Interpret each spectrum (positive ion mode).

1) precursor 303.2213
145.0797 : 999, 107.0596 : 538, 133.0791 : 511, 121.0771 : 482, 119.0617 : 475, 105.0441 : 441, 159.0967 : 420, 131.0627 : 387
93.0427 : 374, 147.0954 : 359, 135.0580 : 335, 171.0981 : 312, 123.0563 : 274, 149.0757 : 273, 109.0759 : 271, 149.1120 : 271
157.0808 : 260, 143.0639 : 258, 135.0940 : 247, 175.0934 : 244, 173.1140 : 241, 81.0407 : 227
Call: Not annotated. Elutes at 4.1 min.

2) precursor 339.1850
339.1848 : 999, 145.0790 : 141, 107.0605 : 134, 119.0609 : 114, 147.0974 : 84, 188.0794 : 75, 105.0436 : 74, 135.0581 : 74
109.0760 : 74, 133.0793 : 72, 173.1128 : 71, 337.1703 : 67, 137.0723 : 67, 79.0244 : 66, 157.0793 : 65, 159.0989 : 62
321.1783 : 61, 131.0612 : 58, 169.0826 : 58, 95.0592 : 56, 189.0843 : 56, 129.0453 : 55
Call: Candidate ion formulas, none certain: C16H27N4O2S+ (score 0.20, explains 44%). Small ions: 129.0453 C8H5N2+, 119.0609 C7H7N2+, 109.0760 C6H9N2+, 107.0605 C6H7N2+. Elutes at 4.1 min.

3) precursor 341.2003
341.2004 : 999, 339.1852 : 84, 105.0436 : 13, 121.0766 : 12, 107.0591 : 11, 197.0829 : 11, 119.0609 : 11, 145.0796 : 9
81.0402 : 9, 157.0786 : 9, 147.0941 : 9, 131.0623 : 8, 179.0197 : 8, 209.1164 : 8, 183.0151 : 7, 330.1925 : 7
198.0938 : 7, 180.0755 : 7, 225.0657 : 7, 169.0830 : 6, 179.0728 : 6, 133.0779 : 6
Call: Small ions: 121.0766 C7H9N2+, 119.0609 C7H7N2+. Elutes at 4.1 min.

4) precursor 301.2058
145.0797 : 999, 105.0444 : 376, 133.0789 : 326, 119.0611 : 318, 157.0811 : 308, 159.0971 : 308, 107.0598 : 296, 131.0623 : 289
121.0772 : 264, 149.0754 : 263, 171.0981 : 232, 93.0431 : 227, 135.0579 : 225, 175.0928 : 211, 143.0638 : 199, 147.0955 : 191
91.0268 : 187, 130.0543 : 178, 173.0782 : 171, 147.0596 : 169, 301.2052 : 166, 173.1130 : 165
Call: Unassigned. Elutes at 4.1 min.

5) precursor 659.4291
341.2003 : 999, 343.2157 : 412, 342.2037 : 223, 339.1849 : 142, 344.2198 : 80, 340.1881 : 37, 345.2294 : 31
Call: Candidate ion formulas, none certain: C37H59N2O8+ (score 0.09, explains 100%). Elutes at 4.1 min.

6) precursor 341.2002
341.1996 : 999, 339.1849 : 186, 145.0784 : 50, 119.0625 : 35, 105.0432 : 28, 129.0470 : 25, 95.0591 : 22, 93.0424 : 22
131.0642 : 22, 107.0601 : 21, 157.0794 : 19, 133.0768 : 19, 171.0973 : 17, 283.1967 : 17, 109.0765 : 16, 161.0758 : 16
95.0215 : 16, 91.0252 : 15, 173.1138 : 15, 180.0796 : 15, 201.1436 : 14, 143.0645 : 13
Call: Ion formula probably C15H33O6S+. The call may need more than this one scan. Elutes at 4.1 min.

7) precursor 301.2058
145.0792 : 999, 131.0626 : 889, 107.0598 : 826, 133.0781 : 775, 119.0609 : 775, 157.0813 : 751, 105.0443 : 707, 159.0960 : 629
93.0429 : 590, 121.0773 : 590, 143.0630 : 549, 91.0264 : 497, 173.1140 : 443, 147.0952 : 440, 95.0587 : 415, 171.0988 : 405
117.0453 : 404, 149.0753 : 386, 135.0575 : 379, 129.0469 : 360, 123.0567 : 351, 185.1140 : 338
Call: Not annotated. Elutes at 4.2 min.

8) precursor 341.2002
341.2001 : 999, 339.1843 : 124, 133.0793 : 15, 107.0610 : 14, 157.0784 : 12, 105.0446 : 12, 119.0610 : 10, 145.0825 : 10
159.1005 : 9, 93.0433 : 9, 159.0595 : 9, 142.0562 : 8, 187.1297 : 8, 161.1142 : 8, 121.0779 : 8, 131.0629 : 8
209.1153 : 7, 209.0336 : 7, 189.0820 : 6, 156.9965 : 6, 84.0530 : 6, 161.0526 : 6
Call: Small ions: 119.0610 C7H7N2+, 105.0446 C6H5N2+. Elutes at 4.2 min.

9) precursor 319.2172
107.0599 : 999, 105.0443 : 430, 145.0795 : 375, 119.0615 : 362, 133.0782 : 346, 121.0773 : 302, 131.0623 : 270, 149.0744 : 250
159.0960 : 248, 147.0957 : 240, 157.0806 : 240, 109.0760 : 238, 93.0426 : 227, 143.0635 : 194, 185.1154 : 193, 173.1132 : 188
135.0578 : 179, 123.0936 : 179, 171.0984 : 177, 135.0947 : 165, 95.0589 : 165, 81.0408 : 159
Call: Small ions: 109.0760 C6H9N2+, 107.0599 C6H7N2+, 105.0443 C6H5N2+. Elutes at 4.2 min.

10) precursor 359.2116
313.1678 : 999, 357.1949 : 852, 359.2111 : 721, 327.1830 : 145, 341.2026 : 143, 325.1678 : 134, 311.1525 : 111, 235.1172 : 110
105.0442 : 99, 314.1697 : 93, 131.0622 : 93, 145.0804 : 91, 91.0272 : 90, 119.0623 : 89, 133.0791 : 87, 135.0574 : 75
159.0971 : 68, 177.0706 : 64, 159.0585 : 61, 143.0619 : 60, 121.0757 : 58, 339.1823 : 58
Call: Small ions: 121.0757 C7H9N2+, 105.0442 C6H5N2+. Elutes at 4.2 min.

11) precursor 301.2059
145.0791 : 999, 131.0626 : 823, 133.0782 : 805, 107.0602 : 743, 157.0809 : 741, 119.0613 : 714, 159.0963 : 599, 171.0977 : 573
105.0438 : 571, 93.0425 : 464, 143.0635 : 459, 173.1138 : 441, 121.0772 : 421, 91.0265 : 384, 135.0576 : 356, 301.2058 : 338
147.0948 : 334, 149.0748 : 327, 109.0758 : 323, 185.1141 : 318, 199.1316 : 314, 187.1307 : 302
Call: Small ions: 109.0758 C6H9N2+. Elutes at 4.2 min.

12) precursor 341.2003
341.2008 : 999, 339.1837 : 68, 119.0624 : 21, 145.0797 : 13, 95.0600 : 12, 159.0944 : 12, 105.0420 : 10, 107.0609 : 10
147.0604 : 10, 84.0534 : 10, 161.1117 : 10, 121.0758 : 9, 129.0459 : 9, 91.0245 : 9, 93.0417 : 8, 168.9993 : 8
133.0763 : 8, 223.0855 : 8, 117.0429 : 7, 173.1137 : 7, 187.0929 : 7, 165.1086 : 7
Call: Small ions: 133.0763 C8H9N2+, 121.0758 C7H9N2+, 107.0609 C6H7N2+, 95.0600 C5H7N2+. Elutes at 4.2 min.

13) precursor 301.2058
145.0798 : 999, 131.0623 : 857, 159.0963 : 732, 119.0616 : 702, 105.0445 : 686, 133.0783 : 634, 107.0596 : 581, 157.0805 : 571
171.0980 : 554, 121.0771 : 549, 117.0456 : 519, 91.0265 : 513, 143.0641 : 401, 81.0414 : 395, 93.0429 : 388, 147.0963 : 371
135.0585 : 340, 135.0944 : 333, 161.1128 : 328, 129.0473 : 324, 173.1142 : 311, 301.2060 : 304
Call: No confident match or formula. Elutes at 4.2 min.

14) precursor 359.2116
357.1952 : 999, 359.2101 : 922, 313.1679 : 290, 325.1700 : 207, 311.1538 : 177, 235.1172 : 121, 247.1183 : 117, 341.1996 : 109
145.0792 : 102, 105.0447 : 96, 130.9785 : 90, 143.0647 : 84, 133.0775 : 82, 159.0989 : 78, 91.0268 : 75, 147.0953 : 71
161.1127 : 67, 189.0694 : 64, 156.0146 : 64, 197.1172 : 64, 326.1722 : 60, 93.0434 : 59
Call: Candidate ion formulas, none certain: C16H31N4O3S+ (score 0.51, explains 60%). The first would be C16H30N4O3S as [M+H]+. Assuming C16H31N4O3S+: fragment formulas: 341.1996 C16H29N4O2S+, 325.1700 C15H25N4O2S+, 311.1538 C14H23N4O2S+, 197.1172 C11H17O3+, 147.0953 C6H15N2S+, 145.0792 C6H13N2S+, 143.0647 C6H11N2S+, 105.0447 C6H5N2+. Losses from the precursor: H2O to 341.1996. Elutes at 4.2 min.

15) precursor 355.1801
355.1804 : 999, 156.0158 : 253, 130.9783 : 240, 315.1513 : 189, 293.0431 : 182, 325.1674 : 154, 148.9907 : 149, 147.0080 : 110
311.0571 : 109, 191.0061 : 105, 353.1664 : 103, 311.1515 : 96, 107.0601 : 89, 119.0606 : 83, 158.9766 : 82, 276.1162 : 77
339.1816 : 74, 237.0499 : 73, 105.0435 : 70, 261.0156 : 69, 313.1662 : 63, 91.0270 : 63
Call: Small ions: 119.0606 C7H7N2+, 107.0601 C6H7N2+. Elutes at 4.2 min.

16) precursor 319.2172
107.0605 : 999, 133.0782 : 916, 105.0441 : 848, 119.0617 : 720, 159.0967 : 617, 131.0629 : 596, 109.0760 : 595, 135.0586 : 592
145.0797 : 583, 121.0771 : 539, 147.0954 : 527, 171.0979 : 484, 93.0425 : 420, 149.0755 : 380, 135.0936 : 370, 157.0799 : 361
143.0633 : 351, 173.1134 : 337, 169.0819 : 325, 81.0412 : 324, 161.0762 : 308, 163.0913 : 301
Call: Small ions: 109.0760 C6H9N2+, 107.0605 C6H7N2+, 105.0441 C6H5N2+. Elutes at 4.2 min.

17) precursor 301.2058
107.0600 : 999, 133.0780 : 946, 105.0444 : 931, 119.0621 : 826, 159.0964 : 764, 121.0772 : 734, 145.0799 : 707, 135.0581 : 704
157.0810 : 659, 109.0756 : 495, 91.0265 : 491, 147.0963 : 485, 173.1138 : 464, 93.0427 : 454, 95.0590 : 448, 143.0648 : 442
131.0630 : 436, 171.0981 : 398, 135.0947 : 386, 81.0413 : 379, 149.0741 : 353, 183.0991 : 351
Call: Small ions: 109.0756 C6H9N2+. Elutes at 4.2 min.

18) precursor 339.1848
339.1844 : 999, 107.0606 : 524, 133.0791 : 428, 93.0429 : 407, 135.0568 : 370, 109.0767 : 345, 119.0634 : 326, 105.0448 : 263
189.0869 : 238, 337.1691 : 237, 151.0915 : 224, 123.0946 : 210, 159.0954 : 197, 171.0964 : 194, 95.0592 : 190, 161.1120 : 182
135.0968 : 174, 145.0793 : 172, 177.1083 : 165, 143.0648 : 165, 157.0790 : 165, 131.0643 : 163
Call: Small ions: 107.0606 C6H7N2+, 105.0448 C6H5N2+. Elutes at 4.2 min.

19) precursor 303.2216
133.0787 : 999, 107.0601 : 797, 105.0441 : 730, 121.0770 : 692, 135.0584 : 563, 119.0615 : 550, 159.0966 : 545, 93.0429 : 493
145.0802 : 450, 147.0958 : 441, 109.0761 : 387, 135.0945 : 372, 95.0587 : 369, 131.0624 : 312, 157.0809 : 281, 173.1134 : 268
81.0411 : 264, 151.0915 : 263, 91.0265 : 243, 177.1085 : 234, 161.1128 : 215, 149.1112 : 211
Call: Not annotated. Elutes at 4.3 min.

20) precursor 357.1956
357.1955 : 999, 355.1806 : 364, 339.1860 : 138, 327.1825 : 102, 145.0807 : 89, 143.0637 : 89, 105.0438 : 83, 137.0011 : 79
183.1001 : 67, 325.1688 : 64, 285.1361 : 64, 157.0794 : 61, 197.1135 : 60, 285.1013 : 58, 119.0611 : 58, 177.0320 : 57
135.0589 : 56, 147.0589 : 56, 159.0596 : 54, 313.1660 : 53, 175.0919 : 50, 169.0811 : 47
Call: Losses from the precursor: CH4O to 325.1688. Elutes at 4.3 min.

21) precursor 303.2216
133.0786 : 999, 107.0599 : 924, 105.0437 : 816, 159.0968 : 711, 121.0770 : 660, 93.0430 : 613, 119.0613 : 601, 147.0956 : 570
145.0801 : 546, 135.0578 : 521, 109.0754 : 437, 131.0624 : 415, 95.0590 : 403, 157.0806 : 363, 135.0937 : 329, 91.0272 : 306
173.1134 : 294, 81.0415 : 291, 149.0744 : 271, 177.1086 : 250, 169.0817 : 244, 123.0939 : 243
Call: Unassigned. Elutes at 4.3 min.

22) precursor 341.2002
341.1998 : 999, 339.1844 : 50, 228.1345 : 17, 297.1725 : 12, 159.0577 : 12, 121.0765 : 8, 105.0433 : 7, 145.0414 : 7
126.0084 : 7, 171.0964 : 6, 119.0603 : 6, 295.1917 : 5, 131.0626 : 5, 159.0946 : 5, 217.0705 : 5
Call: Small ions: 121.0765 C7H9N2+, 119.0603 C7H7N2+. Elutes at 4.3 min.

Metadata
Organism or sample type: Sarcophyton glaucum
Mass spectrometer: maXis
Sample: material: soft coral tissue, dried; latitude and longitude as deposited: 7.18 N, 134.36 E; extract: dichloromethane-methanol (1:1); method: C18 reverse phase, ESI positive, maXis; genotype: clade F
Study: Sarcophyton coral samples from Palau
